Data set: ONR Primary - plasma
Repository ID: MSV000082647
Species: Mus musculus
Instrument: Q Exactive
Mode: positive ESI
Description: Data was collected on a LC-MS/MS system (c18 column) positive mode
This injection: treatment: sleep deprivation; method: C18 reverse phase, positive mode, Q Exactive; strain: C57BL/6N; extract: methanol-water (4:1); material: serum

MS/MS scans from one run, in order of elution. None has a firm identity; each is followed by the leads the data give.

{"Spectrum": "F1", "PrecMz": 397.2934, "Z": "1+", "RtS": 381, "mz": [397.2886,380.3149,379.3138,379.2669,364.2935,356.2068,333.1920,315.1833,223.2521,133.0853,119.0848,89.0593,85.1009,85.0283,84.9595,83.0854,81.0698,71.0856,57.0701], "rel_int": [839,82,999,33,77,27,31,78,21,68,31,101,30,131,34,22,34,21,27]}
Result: Low-mass fragments fit 89.0593 C4H9O2+, 85.0283 C4H5O2+.

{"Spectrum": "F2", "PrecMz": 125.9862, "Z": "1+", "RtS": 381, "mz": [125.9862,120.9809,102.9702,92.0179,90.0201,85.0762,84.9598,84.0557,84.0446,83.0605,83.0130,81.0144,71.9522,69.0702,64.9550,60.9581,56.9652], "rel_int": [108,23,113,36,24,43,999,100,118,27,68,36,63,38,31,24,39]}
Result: Likely calcium adduct ion: CaC3H4NO2+.

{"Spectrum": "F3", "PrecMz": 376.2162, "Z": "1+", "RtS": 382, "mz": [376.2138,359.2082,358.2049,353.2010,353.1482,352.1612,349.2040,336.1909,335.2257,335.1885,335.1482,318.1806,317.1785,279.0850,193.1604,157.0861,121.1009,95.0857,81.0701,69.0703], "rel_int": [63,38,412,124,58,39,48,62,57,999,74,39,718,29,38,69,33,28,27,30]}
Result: Candidate ion formulas, none certain: C18H34NO5S+ 0.15. Mass differences fit H2O to 358.2049. Low-mass fragments fit 157.0861 C8H13O3+.

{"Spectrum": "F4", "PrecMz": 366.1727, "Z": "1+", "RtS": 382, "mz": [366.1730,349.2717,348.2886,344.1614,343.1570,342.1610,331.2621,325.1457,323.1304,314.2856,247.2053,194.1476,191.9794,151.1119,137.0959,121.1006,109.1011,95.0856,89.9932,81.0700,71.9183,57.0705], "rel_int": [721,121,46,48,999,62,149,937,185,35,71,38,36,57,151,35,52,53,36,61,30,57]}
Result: Low-mass fragments fit 151.1119 C10H15O+, 109.1011 C8H13+, 95.0856 C7H11+, 81.0700 C6H9+, 57.0705 C4H9+.

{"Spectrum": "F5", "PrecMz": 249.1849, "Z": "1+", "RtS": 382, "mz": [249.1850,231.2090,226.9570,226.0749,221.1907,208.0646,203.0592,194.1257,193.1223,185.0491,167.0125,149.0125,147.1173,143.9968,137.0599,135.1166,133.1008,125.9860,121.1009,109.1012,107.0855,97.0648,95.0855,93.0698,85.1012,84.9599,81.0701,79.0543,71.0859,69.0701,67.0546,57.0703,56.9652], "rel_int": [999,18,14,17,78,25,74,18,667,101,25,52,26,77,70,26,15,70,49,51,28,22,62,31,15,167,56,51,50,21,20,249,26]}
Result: Ion C16H25O2+, likely [M+H]+ of C16H24O2; structure open.
Structure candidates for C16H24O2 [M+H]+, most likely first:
47% 3',5'-Bis(tert-butyl)-4'-hydroxyacetophenone, CC(=O)c1cc(C(C)(C)C)c(O)c(C(C)(C)C)c1
53% other
Peak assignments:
57.0703: C4H9+
71.0859: C5H11+
79.0543: C6H7+
81.0701: C6H9+
93.0698: C7H9+
95.0855: C7H11+
107.0855: C8H11+
109.1012: C8H13+
121.1009: C9H13+
137.0599: C8H9O2+
193.1223: C12H17O2+
221.1907: C15H25O+
249.1850: precursor

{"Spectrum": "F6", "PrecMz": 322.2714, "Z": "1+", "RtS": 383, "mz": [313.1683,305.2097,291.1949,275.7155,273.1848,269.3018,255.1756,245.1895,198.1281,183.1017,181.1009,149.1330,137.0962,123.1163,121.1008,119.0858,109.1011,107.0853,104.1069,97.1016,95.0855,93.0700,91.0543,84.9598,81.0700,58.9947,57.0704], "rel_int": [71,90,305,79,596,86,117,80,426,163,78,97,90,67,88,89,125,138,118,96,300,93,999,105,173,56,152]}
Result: Ion C18H37NNaO2+, likely [M+Na]+ of C18H37NO2; structure open. Another ion of the same compound would help confirm this.
Peak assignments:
57.0704: C4H9+
81.0700: C6H9+
91.0543: C7H7+
93.0700: C7H9+
95.0855: C7H11+
97.1016: C7H13+
104.1069: C5H14NO+
107.0853: C8H11+
109.1011: C8H13+
119.0858: C9H11+
121.1008: C9H13+
123.1163: C9H15+
137.0962: C9H13O+
149.1330: C11H17+

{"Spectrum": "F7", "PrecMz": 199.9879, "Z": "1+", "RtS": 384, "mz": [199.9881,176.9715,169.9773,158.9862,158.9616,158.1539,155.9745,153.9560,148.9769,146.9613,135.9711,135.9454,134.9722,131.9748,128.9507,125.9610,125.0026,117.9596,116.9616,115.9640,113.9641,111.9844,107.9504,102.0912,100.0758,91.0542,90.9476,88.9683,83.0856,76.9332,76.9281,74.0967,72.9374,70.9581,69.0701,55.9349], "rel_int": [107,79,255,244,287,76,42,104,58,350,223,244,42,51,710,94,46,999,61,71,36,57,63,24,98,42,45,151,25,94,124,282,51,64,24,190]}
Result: Likely inorganic or metal-containing ion.

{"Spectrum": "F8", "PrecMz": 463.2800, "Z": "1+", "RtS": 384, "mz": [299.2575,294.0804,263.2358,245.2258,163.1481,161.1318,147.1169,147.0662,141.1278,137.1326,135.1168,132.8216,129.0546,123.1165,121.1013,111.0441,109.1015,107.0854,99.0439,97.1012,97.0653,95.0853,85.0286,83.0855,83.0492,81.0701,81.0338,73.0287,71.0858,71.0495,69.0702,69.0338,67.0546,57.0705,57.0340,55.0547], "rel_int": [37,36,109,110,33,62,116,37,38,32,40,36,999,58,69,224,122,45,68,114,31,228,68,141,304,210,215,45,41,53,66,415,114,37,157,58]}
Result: Low-mass fragments fit 161.1318 C12H17+, 147.1169 C11H15+, 129.0546 C6H9O3+, 123.1165 C9H15+, 121.1013 C9H13+, 111.0441 C6H7O2+, 109.1015 C8H13+, 99.0439 C5H7O2+, 97.1012 C7H13+, 95.0853 C7H11+, 85.0286 C4H5O2+, 83.0855 C6H11+, 83.0492 C5H7O+, 81.0701 C6H9+, 81.0338 C5H5O+, 71.0495 C4H7O+, 69.0702 C5H9+, 69.0338 C4H5O+, 67.0546 C5H7+, 57.0340 C3H5O+, 55.0547 C4H7+.

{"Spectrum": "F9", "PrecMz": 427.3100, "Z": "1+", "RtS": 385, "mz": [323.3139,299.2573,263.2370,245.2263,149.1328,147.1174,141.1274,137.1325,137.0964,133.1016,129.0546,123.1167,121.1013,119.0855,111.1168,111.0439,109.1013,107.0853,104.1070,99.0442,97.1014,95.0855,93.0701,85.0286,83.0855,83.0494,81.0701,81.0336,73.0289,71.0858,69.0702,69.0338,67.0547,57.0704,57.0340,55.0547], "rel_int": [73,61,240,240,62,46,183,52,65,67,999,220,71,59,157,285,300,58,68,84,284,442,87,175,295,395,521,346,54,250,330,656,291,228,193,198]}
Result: Low-mass fragments fit 149.1328 C11H17+, 141.1274 C9H17O+, 137.1325 C10H17+, 137.0964 C9H13O+, 133.1016 C10H13+, 129.0546 C6H9O3+, 123.1167 C9H15+, 121.1013 C9H13+, 119.0855 C9H11+, 111.1168 C8H15+, 111.0439 C6H7O2+, 109.1013 C8H13+, 107.0853 C8H11+, 104.1070 C5H14NO+, 99.0442 C5H7O2+, 97.1014 C7H13+, 95.0855 C7H11+, 93.0701 C7H9+, 85.0286 C4H5O2+, 83.0855 C6H11+, 83.0494 C5H7O+, 81.0701 C6H9+, 81.0336 C5H5O+, 73.0289 C3H5O2+, 71.0858 C5H11+, 69.0702 C5H9+, 69.0338 C4H5O+, 67.0547 C5H7+, 57.0704 C4H9+, 57.0340 C3H5O+, 55.0547 C4H7+.

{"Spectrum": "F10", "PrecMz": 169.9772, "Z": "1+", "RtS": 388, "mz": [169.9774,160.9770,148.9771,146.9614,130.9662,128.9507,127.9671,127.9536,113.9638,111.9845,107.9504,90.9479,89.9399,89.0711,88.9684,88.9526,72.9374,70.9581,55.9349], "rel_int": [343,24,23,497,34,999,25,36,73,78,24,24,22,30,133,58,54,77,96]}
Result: Likely inorganic or metal-containing ion.

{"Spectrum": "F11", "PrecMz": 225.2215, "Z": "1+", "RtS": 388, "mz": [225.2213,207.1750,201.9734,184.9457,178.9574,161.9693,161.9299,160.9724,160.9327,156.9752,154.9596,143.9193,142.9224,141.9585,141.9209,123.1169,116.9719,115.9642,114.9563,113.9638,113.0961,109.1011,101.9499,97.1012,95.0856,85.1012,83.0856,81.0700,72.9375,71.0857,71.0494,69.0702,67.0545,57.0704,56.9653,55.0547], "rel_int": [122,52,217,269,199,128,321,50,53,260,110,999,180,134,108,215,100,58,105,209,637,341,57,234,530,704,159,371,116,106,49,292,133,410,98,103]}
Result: The ion is C15H29O+. A better scan would help confirm this.
Peak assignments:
55.0547: C4H7+
57.0704: C4H9+
67.0545: C5H7+
69.0702: C5H9+
71.0494: C4H7O+
71.0857: C5H11+
81.0700: C6H9+
83.0856: C6H11+
85.1012: C6H13+
95.0856: C7H11+
97.1012: C7H13+
109.1011: C8H13+
113.0961: C7H13O+
123.1169: C9H15+
225.2213: precursor

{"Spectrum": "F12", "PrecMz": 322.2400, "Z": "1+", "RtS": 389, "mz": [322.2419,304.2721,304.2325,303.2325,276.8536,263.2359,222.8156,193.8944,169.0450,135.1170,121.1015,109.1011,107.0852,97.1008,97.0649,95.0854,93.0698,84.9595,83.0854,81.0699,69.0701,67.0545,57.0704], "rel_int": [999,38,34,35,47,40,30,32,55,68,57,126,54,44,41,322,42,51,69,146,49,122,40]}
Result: Low-mass fragments fit 121.1015 C9H13+, 109.1011 C8H13+, 107.0852 C8H11+, 97.1008 C7H13+, 97.0649 C6H9O+, 95.0854 C7H11+, 93.0698 C7H9+, 83.0854 C6H11+, 81.0699 C6H9+, 69.0701 C5H9+, 67.0545 C5H7+, 57.0704 C4H9+.

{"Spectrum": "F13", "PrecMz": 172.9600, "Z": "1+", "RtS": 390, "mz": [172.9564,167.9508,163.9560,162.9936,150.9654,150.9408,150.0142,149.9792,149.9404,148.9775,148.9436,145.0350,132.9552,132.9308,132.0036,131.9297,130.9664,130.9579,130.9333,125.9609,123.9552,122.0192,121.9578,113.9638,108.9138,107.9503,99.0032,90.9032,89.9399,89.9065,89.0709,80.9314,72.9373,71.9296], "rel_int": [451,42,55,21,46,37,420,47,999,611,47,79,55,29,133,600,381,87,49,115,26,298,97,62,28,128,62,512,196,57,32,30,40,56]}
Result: Likely inorganic or metal-containing ion.

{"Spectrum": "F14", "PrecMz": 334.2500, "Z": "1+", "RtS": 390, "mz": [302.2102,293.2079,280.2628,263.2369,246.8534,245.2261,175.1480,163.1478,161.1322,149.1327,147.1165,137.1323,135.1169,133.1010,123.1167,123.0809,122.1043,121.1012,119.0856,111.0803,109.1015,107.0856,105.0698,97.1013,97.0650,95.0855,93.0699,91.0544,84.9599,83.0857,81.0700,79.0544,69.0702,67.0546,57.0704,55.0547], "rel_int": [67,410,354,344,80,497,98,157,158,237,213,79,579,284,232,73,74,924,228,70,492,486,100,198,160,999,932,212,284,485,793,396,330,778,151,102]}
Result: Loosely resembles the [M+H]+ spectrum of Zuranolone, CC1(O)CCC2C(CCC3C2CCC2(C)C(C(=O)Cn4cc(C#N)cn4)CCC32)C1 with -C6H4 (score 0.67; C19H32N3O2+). Low-mass fragments fit 163.1478 C12H19+, 161.1322 C12H17+, 149.1327 C11H17+, 147.1165 C11H15+, 137.1323 C10H17+, 135.1169 C10H15+, 133.1010 C10H13+, 123.1167 C9H15+, 123.0809 C8H11O+, 121.1012 C9H13+, 119.0856 C9H11+, 111.0803 C7H11O+, 109.1015 C8H13+, 107.0856 C8H11+, 105.0698 C8H9+, 97.1013 C7H13+, 97.0650 C6H9O+, 95.0855 C7H11+, 93.0699 C7H9+, 91.0544 C7H7+, 83.0857 C6H11+, 81.0700 C6H9+, 79.0544 C6H7+, 69.0702 C5H9+, 67.0546 C5H7+, 57.0704 C4H9+, 55.0547 C4H7+. Commonly read as 91.0544 (benzyl or tropylium), though other structures fit.

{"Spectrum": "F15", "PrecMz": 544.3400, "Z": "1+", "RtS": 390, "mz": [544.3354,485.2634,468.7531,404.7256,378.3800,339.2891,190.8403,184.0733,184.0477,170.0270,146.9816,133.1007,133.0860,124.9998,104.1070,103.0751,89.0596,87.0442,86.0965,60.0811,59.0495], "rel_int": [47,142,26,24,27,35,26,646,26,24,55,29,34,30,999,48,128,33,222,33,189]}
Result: Probably LPC 20:4, C28H50NO7P, as [M+H]+.
Peak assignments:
59.0495: C3H7O+
86.0965: C5H12N+
103.0751: C5H11O2+
104.1070: C5H14NO+
184.0733: C5H15NO4P+
544.3354: precursor

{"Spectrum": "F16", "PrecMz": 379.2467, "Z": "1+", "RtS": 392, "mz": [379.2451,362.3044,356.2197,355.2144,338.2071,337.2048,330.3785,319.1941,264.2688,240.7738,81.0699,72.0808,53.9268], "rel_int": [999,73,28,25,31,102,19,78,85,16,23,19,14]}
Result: Low-mass fragments fit 81.0699 C6H9+, 72.0808 C4H10N+.
